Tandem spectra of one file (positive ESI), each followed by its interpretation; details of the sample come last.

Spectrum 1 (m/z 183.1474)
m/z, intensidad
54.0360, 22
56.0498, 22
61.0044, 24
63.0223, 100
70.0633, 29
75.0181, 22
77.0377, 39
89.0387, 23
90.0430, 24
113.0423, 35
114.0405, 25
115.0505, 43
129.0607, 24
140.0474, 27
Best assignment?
Ion formula probably C10H19N2O+. A better scan would help confirm this. Some main peaks are unassigned, so the spectrum may be mixed. Elutes at 72 s.

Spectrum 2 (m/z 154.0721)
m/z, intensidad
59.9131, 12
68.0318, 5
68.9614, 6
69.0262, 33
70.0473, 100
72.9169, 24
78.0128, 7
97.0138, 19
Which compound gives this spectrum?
Ion formula probably C5H8N5O+. This ion alone may not settle the call. Some main peaks are unassigned, so the spectrum may be mixed. Elutes at 75 s.

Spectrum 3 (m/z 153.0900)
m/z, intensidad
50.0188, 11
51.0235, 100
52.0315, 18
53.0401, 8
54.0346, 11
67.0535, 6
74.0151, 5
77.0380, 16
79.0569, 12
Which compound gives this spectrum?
Likely formula C9H12O2 ([M+H]+, ion C9H13O2+). A better scan would help confirm this. (p = 0.81). Elutes at 78 s.

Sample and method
Organism: Antarctic bacteria
Instrument: Agilent QTOF
Sample: medium: CGA
Title: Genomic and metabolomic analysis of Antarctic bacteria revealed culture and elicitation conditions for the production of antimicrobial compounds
